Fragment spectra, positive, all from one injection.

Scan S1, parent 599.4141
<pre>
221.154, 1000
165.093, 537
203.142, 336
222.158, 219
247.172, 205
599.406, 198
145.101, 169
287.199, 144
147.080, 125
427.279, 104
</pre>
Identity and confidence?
By mass alone: 145.101 C11H13+. No formula scored well. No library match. Observed at 8.2 min.

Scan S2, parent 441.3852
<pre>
441.379, 1000 precursor
158.094, 575
175.120, 564 C6H15N4O2+
116.071, 382 C5H10NO2+
424.354, 258 C24H46N3O3+ (loss of NH3)
382.331, 255
165.091, 220 C10H13O2+
133.099, 187
135.115, 179
189.161, 176 C9H21N2O2+
</pre>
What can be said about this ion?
[M+H]+ of C24H48N4O3; a weak lead is CCCCCCCCCCCCCCCCCC(=O)NC(CCCN=C(N)N)C(=O)O or something close to it. Likely class: Carboxylic acids and derivatives. Observed at 8.2 min.
Possible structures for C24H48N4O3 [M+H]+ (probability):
- CCCCCCCCCCCCCCCCCC(=O)NC(CCCN=C(N)N)C(=O)O (0.23)
- not listed (0.77)

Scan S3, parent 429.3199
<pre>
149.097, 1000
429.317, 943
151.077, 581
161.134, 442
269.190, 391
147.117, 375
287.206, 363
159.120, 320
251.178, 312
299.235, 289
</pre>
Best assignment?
By mass alone: 149.097 C10H13O+, 147.117 C11H15+. No formula scored well. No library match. Observed at 8.2 min.

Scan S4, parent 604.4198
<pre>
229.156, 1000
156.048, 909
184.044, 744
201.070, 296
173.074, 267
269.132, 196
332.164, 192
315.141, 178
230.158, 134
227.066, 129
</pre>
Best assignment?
No formula scored well. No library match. Observed at 8.2 min.

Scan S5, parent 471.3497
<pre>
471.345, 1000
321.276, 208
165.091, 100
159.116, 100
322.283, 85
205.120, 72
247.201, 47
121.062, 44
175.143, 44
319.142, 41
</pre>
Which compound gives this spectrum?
No formula scored well. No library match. Observed at 8.3 min.

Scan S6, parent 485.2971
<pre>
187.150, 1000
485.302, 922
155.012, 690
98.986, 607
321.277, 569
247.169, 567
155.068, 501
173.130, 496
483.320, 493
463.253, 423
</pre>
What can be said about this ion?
No formula scored well. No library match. Observed at 8.3 min.

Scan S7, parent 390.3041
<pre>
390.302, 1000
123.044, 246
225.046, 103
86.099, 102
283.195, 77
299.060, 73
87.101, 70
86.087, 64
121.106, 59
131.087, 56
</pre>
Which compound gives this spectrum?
Tentative composition C24H40NO3+. Observed at 8.3 min.

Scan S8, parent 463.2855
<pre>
149.097, 1000 C10H13O+
463.289, 362
151.073, 151
165.095, 143
191.102, 127
401.282, 127 C22H42O4P+ (loss of CH2O3)
150.098, 123
121.065, 122 C8H9O+
189.127, 115 C13H17O+
109.100, 81
</pre>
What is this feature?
[M+H]+ of C23H43O7P; a weak lead is CCCCCC=CCC=CCCCCCCCC(=O)OCC(O)COP(=O)(O)OCC or something close to it. Likely class: Glycerophospholipids. A better scan would help confirm this. Observed at 8.3 min.
Possible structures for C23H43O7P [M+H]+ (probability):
- CCCCCC=CCC=CCCCCCCCC(=O)OCC(O)COP(=O)(O)OCC (0.37)
- CCCCCC=CCC=CCCCCCCCC(=O)OC(CO)COP(=O)(O)OCC (in silico) (0.05)
- not listed (0.58)

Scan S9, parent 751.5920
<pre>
375.289, 1000 C24H39O3+
357.279, 892 C24H37O2+
319.223, 380
358.282, 270
359.294, 257 C24H39O2+
376.291, 226
339.268, 201 C24H35O+
455.314, 138
135.116, 95
195.138, 95 C12H19O2+
</pre>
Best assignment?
[M+H]+ of C48H78O6; a weak lead is CC(CCC(=O)O)C1CCC2C3CCC4CC(OC(=O)CCC(C)C5CCC6C7CCC8CC(O)CCC8(C)C7CC(O)C56C)CCC4(C)C3CCC12C or something close to it. A better scan would help confirm this. Observed at 8.4 min.
Possible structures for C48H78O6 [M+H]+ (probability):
- CC(CCC(=O)O)C1CCC2C3CCC4CC(OC(=O)CCC(C)C5CCC6C7CC(O)C8CC(O)CCC8(C)C7CCC56C)CCC4(C)C3CCC12C (0.09)
- CC(CCC(=O)OC1CCC2(C)C(CCC3C2CC(O)C2(C)C(C(C)CCC(=O)O)CCC32)C1)C1CCC2C3CCC4CC(O)CCC4(C)C3CCC12C (0.06)
- CC(CCC(=O)O)C1CCC2C3CCC4CC(OC(=O)CCC(C)C5CCC6C7CCC8CC(O)CCC8(C)C7CC(O)C56C)CCC4(C)C3CCC12C (0.05)
- CC(CCC(=O)OC1CCC2(C)C(C1)CC(O)C1C2CCC2(C)C(C(C)CCC(=O)O)CCC12)C1CCC2C3CCC4CC(O)CCC4(C)C3CCC12C (in silico) (0.05)
- CC(CCC(=O)O)C1CCC2C3CCC4CC(OC(=O)CCC(C)C5CCC6C7C(O)CC8CC(O)CCC8(C)C7CCC56C)CCC4(C)C3CCC12C (0.04)
- not listed (0.71)

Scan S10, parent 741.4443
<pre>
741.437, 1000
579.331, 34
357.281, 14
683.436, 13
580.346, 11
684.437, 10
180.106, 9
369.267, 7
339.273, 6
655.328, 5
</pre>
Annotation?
Tentative composition C37H66NaO13+. This ion alone may not settle the call. Observed at 8.4 min.

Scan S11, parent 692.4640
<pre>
291.232, 1000 C19H31O2+
247.205, 762
103.040, 748 C4H7O3+
175.097, 312 C8H15O4+
147.068, 301
235.113, 278 C17H15O+
87.046, 236
121.064, 209 C8H9O+
133.084, 202
165.088, 190
</pre>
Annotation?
Composition C35H66NO12+; not identified further. A better scan would help confirm this. Observed at 8.5 min.

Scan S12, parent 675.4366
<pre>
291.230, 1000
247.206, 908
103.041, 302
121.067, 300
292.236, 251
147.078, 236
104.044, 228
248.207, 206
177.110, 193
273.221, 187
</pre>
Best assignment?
Tentative composition C35H63O12+. This ion alone may not settle the call. Observed at 8.5 min.

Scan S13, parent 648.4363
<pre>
291.232, 1000 C19H31O2+
247.205, 515
103.038, 430
121.063, 225
175.100, 212 C11H13NO+•
147.066, 209 C6H11O4+
648.444, 207
207.118, 178 C16H15+
248.211, 178
133.088, 177
</pre>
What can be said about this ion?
Composition C33H62NO11+; not identified further. A better scan would help confirm this. Observed at 8.5 min.

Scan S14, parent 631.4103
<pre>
103.040, 1000 C4H7O3+
247.207, 723 C17H27O+
291.230, 498
121.065, 389 C8H9O+
147.082, 292
133.084, 238
149.097, 225 C10H13O+
165.091, 210 C10H13O2+
135.078, 168
131.071, 148 C6H11O3+
</pre>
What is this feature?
Tentative composition C33H59O11+. Observed at 8.5 min.

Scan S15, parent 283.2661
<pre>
135.117, 1000 C10H15+
107.086, 954 C8H11+
121.101, 796 C9H13+
93.071, 731 C7H9+
95.087, 549 C7H11+
149.133, 513 C11H17+
97.065, 495 C6H9O+
109.102, 491 C8H13+
111.082, 303 C7H11O+
97.102, 303 C7H13+
</pre>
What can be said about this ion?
Ion C18H35O2+, likely [M+H]+ of C18H34O2; structure open. Likely class: Fatty Acyls. Observed at 8.6 min.

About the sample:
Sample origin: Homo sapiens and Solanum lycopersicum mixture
Mass spectrometer: maXis
Sample: material: mixture of human serum (NIST SRM 1950), human fecal extracts and tomato seedling extract; extract: 70/30 methanol/water, SPE Oasis HLB; serum percent: 0
Title: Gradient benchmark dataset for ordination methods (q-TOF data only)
